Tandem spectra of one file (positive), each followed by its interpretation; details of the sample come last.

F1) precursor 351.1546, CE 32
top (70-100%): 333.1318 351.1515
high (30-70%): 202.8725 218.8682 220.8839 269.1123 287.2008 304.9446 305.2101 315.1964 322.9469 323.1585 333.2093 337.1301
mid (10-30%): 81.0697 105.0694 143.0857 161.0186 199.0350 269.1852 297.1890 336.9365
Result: By mass alone: 143.0857 C11H11+, 105.0694 C8H9+, 81.0697 C6H9+. No confident formula. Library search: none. The spectrum may be mixed. RT = 672 s

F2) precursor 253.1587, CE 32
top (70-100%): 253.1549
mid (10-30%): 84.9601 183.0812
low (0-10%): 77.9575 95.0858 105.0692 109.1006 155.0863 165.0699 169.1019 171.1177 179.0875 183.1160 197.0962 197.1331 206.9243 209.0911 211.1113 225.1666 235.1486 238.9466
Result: Mass differences fit H2O to 235.1486, C3H6 to 211.1113, C4H8 to 197.0962. By mass alone: 169.1019 C13H13+, 95.0858 C7H11+. No confident formula. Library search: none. The spectrum may be mixed. RT = 672 s

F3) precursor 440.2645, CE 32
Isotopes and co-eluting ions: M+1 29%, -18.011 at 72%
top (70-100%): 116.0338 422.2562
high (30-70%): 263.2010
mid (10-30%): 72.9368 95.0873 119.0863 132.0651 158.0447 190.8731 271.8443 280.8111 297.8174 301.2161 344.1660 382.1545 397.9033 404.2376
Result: Best ion formula, uncertain: C23H38NO7+. A better scan would help confirm this. RT = 672 s

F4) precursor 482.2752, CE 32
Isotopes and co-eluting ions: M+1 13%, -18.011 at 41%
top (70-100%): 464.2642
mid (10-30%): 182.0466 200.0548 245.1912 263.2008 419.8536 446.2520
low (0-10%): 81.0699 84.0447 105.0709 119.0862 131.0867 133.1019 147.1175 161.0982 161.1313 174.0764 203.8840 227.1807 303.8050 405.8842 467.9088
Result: C25H40NO8+; most likely C25H39NO8 as [M+H]+. No structure assigned. Estimated probability 0.84. RT = 672 s.
Peak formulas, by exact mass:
- 464.2642 C25H38NO7+ (loss of H2O)
- 263.2008 C17H27O2+
- 200.0548 C8H10NO5+
- 174.0764 C7H12NO4+
- 147.1175 C11H15+
- 133.1019 C10H13+
- 119.0862 C9H11+
- 105.0709 C8H9+
- 84.0447 C4H6NO+
- 81.0699 C6H9+

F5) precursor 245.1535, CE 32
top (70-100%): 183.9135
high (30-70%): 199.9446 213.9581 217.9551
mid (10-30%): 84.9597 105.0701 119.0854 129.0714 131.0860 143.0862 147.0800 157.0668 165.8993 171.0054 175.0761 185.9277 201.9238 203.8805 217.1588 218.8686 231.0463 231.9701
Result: Best ion formula, uncertain: C16H21O2+. The spectrum may be mixed. RT = 672 s

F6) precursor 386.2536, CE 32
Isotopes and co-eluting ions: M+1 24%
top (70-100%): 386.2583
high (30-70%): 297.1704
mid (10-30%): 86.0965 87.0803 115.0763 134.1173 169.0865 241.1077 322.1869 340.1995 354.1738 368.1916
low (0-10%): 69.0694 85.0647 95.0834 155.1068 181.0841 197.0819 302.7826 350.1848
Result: By mass alone: 169.0865 C9H13O3+, 155.1068 C9H15O2+, 134.1173 C6H16NO2+, 87.0803 C5H11O+, 86.0965 C5H12N+, 85.0647 C5H9O+, 69.0694 C5H9+. Often a marker: 86.0965 (leucine or isoleucine immonium); isomers are possible. No confident formula. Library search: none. RT = 673 s

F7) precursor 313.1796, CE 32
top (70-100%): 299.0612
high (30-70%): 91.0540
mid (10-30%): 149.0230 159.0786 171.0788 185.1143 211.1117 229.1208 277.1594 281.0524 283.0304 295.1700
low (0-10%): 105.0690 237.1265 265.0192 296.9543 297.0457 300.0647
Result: By mass alone: 91.0540 C7H7+. Often a marker: 91.0540 (benzyl or tropylium); isomers are possible. No confident formula. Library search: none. The spectrum may be mixed. RT = 673 s

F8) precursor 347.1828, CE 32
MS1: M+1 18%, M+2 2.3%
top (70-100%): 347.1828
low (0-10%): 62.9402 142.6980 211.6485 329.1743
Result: Best ion formula, uncertain: C18H28NaO5+. A better scan would help confirm this. RT = 673 s

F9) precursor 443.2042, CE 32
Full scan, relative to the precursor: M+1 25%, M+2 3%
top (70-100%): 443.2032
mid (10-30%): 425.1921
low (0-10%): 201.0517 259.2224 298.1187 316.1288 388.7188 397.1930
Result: Best ion formula, uncertain: C23H32NaO7+. RT = 673 s

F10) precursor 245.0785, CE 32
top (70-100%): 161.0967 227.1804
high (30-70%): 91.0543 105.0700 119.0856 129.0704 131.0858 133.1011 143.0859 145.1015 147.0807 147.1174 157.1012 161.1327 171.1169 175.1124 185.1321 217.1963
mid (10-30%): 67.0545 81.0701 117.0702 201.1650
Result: Best ion formula, uncertain: C12H14NaO4+. Estimated probability 0.59. The spectrum may be mixed. RT = 675 s.
Peak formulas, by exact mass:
- 161.0967 C11H13O+ (loss of CHNaO3)
- 147.0807 C10H11O+ (loss of C2H3NaO3)
- 143.0859 C11H11+ (loss of CH3NaO4)
- 133.1011 C10H13+ (loss of C2HNaO4)
- 131.0858 C10H11+ (loss of C2H3NaO4)
- 129.0704 C10H9+ (loss of C2H5NaO4)
- 119.0856 C9H11+ (loss of C3H3NaO4)
- 117.0702 C9H9+ (loss of C3H5NaO4)
- 105.0700 C8H9+ (loss of C4H5NaO4)
- 91.0543 C7H7+ (loss of C5H7NaO4)
- 81.0701 C6H9+ (loss of C6H5NaO4)
- 67.0545 C5H7+ (loss of C7H7NaO4)

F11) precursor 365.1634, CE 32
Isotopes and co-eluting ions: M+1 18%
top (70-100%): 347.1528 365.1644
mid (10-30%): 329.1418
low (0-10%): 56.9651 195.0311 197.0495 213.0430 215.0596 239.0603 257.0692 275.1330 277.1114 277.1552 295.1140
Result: Mass differences fit H2O to 347.1528, 2 H2O to 329.1418. No confident formula. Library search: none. RT = 675 s

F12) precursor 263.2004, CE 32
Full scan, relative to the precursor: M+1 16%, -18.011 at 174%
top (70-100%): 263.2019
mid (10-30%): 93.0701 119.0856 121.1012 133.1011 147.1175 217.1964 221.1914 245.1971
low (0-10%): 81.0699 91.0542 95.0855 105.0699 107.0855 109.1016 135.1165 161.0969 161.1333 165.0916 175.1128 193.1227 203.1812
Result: The ion is C17H27O2+. A better scan would help confirm this. Estimated probability 0.98. RT = 675 s.
Peak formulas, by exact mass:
- 263.2019 C17H27O2+ precursor
- 193.1227 C12H17O2+ (loss of C5H10)
- 175.1128 C12H15O+ (loss of C5H12O)
- 165.0916 C10H13O2+ (loss of C7H14)
- 161.1333 C12H17+ (loss of C5H10O2)
- 161.0969 C11H13O+ (loss of C6H14O)
- 147.1175 C11H15+ (loss of C6H12O2)
- 135.1165 C10H15+ (loss of C7H12O2)
- 133.1011 C10H13+ (loss of C7H14O2)
- 121.1012 C9H13+ (loss of C8H14O2)
- 119.0856 C9H11+ (loss of C8H16O2)
- 109.1016 C8H13+ (loss of C9H14O2)
- 107.0855 C8H11+ (loss of C9H16O2)
- 105.0699 C8H9+ (loss of C9H18O2)
- 95.0855 C7H11+ (loss of C10H16O2)
- 93.0701 C7H9+ (loss of C10H18O2)
- 91.0542 C7H7+ (loss of C10H20O2)
- 81.0699 C6H9+ (loss of C11H18O2)

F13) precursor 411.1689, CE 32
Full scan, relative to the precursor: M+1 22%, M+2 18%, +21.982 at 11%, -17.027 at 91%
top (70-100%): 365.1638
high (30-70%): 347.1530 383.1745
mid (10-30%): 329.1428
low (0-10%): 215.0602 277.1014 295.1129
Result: Mass differences fit CO to 383.1745, CH2O2 to 365.1638, CH2O2 + H2O to 347.1530. No confident formula. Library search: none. RT = 675 s

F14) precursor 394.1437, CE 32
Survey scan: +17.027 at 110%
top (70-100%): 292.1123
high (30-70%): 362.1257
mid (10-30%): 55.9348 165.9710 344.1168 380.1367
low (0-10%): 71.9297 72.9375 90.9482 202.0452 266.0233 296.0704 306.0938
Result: Reads as iron adduct ion (FeC16H33NO4Cl+). Estimated probability 0.60. RT = 675 s

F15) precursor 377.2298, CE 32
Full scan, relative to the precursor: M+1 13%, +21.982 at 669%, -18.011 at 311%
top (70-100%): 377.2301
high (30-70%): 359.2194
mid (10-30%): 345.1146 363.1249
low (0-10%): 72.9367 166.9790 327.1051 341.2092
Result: C20H34NaO5+; most likely C20H34O5 as [M+Na]+. No structure assigned. RT = 676 s

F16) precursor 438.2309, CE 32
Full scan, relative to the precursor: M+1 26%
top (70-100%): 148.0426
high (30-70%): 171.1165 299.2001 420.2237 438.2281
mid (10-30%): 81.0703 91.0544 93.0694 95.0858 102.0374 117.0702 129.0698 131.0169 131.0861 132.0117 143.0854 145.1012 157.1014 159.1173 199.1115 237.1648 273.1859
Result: By mass alone: 171.1165 C13H15+, 159.1173 C12H15+, 157.1014 C12H13+, 145.1012 C11H13+, 143.0854 C11H11+, 131.0861 C10H11+, 129.0698 C10H9+, 117.0702 C9H9+, 95.0858 C7H11+, 93.0694 C7H9+, 91.0544 C7H7+, 81.0703 C6H9+. No confident formula. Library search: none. RT = 676 s

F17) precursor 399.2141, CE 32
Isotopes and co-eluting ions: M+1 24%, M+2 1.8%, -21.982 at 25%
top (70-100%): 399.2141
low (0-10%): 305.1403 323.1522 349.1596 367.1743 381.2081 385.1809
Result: Best ion formula, uncertain: C22H32NaO5+. A better scan would help confirm this. RT = 676 s

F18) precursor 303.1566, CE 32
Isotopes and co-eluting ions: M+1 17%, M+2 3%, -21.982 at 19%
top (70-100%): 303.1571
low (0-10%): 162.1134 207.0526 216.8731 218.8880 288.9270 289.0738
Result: The ion is C16H24NaO4+. A better scan would help confirm this. RT = 676 s

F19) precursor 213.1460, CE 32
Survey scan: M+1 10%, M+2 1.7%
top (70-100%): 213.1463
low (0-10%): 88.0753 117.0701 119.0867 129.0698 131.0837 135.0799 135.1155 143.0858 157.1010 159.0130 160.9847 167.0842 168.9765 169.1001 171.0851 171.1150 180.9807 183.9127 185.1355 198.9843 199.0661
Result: No confident formula. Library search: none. RT = 676 s

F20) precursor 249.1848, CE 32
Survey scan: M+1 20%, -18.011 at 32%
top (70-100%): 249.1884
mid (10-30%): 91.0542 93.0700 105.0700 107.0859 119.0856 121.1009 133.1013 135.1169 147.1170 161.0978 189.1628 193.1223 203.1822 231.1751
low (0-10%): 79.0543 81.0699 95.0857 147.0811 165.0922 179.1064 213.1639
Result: Mass differences fit H2O to 231.1751, 2 H2O to 213.1639, C4H8 to 193.1223, C2H4O2 to 189.1628. Tentative formulas, best first: C16H25O2+ 0.95. If C16H25O2+: main product ions: 231.1751 C16H23O+, 213.1639 C16H21+, 193.1223 C12H17O2+, 179.1064 C11H15O2+, 147.1170 C11H15+, 147.0811 C10H11O+, 135.1169 C10H15+, 133.1013 C10H13+, 121.1009 C9H13+, 119.0856 C9H11+, 107.0859 C8H11+, 105.0700 C8H9+, 95.0857 C7H11+, 93.0700 C7H9+, 91.0542 C7H7+, 81.0699 C6H9+, 79.0543 C6H7+. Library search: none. RT = 676 s

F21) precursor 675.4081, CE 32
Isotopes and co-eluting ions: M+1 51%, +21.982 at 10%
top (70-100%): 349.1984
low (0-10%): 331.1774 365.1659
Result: Best ion formula, uncertain: C36H60NaO10+. Estimated probability 0.73. RT = 677 s.
Peak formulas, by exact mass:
- 349.1984 C18H30NaO5+

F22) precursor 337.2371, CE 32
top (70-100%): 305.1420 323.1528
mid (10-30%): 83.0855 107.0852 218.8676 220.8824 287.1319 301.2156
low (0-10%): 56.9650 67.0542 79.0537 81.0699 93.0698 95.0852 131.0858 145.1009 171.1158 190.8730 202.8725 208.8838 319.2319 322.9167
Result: C20H33O4+; most likely C20H32O4 as [M+H]+. No structure assigned. Much of the strong signal is not assigned to this ion. The spectrum may be mixed. RT = 677 s

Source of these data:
Mass spectrometer: Thermo Q Exactive HF-X Orbitrap
Sample metadata: run type: pooled QC; chromatography: Reversed phase; Acquity UPLC HSS T3 C18 (100 x 2.1mm, 1.8um); material: Seminal plasma
Study: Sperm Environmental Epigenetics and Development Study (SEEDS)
